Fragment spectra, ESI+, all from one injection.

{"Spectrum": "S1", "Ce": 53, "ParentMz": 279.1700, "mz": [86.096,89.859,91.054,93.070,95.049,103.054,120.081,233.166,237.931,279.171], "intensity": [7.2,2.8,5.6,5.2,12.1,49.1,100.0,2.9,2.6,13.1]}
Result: [M+H]+ of C15H22N2O3; a weak lead is 2-[[(2S)-2-amino-3-phenylpropanoyl]amino]hexanoic acid, CCCCC(NC(=O)C(N)Cc1ccccc1)C(=O)O or something close to it. Class: Carboxylic acids and derivatives. It comes off at 413 s.
Fragment ions: m/z 279.171 precursor; m/z 120.081 C8H10N+; m/z 103.054 C8H7+; m/z 95.049 C6H7O+; m/z 93.070 C7H9+; m/z 91.054 C7H7+; m/z 86.096 C5H12N+

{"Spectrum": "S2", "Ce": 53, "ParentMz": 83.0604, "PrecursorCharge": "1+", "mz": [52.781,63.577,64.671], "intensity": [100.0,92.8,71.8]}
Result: Composition C4H7N2+; not identified further. A better scan would help confirm this. Some main peaks are unassigned, so the spectrum may be mixed. It comes off at 415 s.

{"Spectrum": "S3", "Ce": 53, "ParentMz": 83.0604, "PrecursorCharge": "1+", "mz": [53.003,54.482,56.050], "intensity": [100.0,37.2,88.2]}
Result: Likely formula C4H6N2 ([M+H]+, ion C4H7N2+). Some main peaks are unassigned, so the spectrum may be mixed. It comes off at 415 s.

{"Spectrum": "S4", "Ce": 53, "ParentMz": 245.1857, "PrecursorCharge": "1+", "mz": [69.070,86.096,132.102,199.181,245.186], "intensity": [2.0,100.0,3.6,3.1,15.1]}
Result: [M+H]+ of C12H24N2O3; a weak lead is H-Leu-Ile-OH, CCC(C)C(NC(=O)C(N)CC(C)C)C(=O)O or something close to it. Class: Carboxylic acids and derivatives. It comes off at 416 s.
Fragment ions: m/z 245.186 precursor; m/z 86.096 C5H12N+
Ranked candidates for C12H24N2O3 [M+H]+: Isoleucylisoleucine, CCC(C)C(N)C(=O)NC(C(=O)O)C(C)CC, p=6%; Leucylleucine, CC(C)CC(N)C(=O)NC(CC(C)C)C(=O)O, p=5%; H-Leu-Ile-OH, CCC(C)C(NC(=O)C(N)CC(C)C)C(=O)O, p=5%; H-Ile-Leu-OH, CCC(C)C(N)C(=O)NC(CC(C)C)C(=O)O, p=4%; other, p=80%

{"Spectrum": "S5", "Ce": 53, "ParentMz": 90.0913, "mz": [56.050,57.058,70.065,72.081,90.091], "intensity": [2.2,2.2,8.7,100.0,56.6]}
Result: [M+H]+ of C4H11NO, probably Dimethylethanolamine, CN(C)CCO. Class: Organonitrogen compounds. It comes off at 416 s.
Fragment ions: m/z 90.091 precursor; m/z 72.081 C4H10N+
Ranked candidates for C4H11NO [M+H]+: Dimethylethanolamine, CN(C)CCO, p=77%; other, p=23%

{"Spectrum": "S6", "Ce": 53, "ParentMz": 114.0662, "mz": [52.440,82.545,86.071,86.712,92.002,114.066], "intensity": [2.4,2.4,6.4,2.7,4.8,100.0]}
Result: Composition C4H8N3O+; not identified further. A better scan would help confirm this. It comes off at 416 s.

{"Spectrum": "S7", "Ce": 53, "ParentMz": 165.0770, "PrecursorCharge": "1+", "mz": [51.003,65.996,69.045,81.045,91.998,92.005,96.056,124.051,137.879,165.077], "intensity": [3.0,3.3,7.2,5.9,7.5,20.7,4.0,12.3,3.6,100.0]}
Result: Composition C7H9N4O+; not identified further. A better scan would help confirm this. It comes off at 416 s.

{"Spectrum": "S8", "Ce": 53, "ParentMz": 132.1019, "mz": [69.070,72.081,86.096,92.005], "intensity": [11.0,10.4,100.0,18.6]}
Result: [M+H]+ of C6H13NO2; a weak lead is Leucine, CC(C)CC(N)C(=O)O or something close to it. Class: Carboxylic acids and derivatives. It comes off at 419 s.
Fragment ions: m/z 86.096 C5H12N+; m/z 72.081 C4H10N+; m/z 69.070 C5H9+
Ranked candidates for C6H13NO2 [M+H]+: Leucine, CC(C)CC(N)C(=O)O, p=28%; Isoleucine, CCC(C)C(N)C(=O)O, p=9%; other, p=63%

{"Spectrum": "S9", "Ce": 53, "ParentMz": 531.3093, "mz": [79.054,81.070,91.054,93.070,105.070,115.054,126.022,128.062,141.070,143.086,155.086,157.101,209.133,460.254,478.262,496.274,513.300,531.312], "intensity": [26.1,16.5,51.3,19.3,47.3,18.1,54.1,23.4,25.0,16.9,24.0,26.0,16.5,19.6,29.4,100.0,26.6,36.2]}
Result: Likely formula C26H43NO7S ([M+NH4]+, ion C26H47N2O7S+). Class: Steroids and steroid derivatives. A better scan would help confirm this. It comes off at 419 s.
Fragment ions: m/z 531.312 precursor; m/z 513.300 C26H45N2O6S+; m/z 496.274 C26H42NO6S+; m/z 478.262 C26H40NO5S+; m/z 157.101 C12H13+; m/z 155.086 C12H11+; m/z 143.086 C11H11+; m/z 141.070 C11H9+; m/z 128.062 C10H8+•; m/z 126.022 C2H8NO3S+; m/z 115.054 C9H7+; m/z 105.070 C8H9+; m/z 93.070 C7H9+; m/z 91.054 C7H7+; m/z 81.070 C6H9+; m/z 79.054 C6H7+
Ranked candidates for C26H43NO7S [M+NH4]+: 7-oxo-taurodeoxycholate, CC(CCC(=O)NCCS(=O)(=O)O)C1CCC2C3C(=O)CC4CC(O)CCC4(C)C3CC(O)C12C, p=15%; CC(CCC(=O)NCCS(=O)(=O)O)C1CCC2C3C(=O)C(O)C4CC(O)CCC4(C)C3CCC12C (in silico), p=8%; other, p=77%

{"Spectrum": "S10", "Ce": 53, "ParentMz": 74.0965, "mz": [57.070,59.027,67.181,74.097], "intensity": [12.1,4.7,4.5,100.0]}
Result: Composition C4H12N+; not identified further. Class: Organonitrogen compounds. A better scan would help confirm this. It comes off at 419 s.
Fragment ions: m/z 74.097 precursor; m/z 57.070 C4H9+

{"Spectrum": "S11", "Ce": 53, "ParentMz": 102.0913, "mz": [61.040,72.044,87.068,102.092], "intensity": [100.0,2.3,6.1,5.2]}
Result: Best ion formula, uncertain: C5H12NO+. Some main peaks are unassigned, so the spectrum may be mixed. It comes off at 422 s.

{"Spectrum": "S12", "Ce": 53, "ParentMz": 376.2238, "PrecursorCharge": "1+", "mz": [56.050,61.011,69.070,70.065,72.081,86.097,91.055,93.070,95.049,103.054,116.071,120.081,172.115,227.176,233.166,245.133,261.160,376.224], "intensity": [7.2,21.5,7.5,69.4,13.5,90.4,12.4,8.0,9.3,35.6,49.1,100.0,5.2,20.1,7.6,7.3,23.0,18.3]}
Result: By mass alone: 120.081 C8H10N+, 116.071 C5H10NO2+, 103.054 C8H7+, 95.049 C6H7O+, 93.070 C7H9+, 91.055 C7H7+, 86.097 C5H12N+, 72.081 C4H10N+, 70.065 C4H8N+, 69.070 C5H9+, 56.050 C3H6N+. Commonly read as 120.081 (phenylalanine immonium), 86.097 (leucine or isoleucine immonium), 70.065 (proline immonium), though other structures fit. Ranked ion formulas (unconfirmed): C18H35NO5P+ (score 0.09, explains 76%). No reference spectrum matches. It comes off at 423 s.

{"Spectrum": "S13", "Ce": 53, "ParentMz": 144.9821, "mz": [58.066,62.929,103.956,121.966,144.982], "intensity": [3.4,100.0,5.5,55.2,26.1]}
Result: Likely inorganic or metal-containing ion. It comes off at 425 s.

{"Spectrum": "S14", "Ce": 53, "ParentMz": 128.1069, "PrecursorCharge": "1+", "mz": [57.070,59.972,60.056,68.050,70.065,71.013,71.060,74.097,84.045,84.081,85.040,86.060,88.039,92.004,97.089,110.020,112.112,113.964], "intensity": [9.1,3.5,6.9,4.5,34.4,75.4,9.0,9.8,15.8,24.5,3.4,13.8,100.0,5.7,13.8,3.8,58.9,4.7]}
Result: Composition C7H14NO+; not identified further. Some main peaks are unassigned, so the spectrum may be mixed. It comes off at 425 s.

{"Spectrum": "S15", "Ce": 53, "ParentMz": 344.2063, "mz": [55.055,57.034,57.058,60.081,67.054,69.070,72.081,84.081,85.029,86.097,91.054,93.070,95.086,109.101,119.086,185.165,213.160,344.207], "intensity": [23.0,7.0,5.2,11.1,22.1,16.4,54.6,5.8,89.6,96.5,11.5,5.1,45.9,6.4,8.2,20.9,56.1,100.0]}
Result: Tentatively the lipid CAR 10:2;O2 (C17H29NO6, [M+H]+). The spectrum may be mixed. It comes off at 426 s.
Fragment ions: m/z 344.207 precursor; m/z 119.086 C9H11+; m/z 109.101 C8H13+; m/z 95.086 C7H11+; m/z 93.070 C7H9+; m/z 91.054 C7H7+; m/z 86.097 C5H12N+; m/z 85.029 C4H5O2+; m/z 84.081 C5H10N+; m/z 72.081 C4H10N+; m/z 69.070 C5H9+; m/z 67.054 C5H7+; m/z 60.081 C3H10N+; m/z 57.034 C3H5O+; m/z 55.055 C4H7+

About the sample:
Organism: Mus musculus
Instrument: Thermo Q Exactive Orbitrap
Material: duodenum intestinal content
Time: 4 h after injection
Treatment: vehicle (saline)
This injection: chromatography: HILIC; Merck SeQuant ZIC-HILIC (150 x 2.1 mm, 5 µm); treatment group: Vehicle
Title: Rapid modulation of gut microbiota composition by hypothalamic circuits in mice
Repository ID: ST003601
